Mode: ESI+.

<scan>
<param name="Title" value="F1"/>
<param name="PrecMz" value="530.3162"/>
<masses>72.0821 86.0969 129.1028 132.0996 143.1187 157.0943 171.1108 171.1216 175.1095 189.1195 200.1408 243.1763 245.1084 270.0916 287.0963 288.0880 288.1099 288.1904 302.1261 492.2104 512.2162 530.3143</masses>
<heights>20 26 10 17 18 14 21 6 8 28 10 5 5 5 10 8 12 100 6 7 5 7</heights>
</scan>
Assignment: By mass alone: 143.1187 C7H15N2O+, 129.1028 C6H13N2O+, 86.0969 C5H12N+. Possible markers: 86.0969 (leucine or isoleucine immonium). No confident formula. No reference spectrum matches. Eluted at 5.8 min.

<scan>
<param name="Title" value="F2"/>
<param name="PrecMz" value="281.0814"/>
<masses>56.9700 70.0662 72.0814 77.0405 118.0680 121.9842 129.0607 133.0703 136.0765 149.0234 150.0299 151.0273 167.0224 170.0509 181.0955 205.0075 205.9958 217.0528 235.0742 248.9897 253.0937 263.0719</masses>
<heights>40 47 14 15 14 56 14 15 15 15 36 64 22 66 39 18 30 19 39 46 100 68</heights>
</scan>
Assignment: Mass differences fit H2O to 263.0719. By mass alone: 136.0765 C8H10NO+, 72.0814 C4H10N+, 70.0662 C4H8N+. Possible markers: 70.0662 (proline immonium). No confident formula. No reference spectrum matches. Eluted at 5.8 min.

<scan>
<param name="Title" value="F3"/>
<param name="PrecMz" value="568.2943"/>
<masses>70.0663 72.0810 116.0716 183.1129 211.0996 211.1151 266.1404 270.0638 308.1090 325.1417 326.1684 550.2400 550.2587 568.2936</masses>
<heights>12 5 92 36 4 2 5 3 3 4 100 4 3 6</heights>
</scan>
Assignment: By mass alone: 116.0716 C5H10NO2+, 70.0663 C4H8N+. No confident formula. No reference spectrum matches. Eluted at 5.8 min.

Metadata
Source given for the study: vinegar
Mass spectrometer: Agilent 5977B,  TripleTOF5600
Material: commercial vinegar
Project: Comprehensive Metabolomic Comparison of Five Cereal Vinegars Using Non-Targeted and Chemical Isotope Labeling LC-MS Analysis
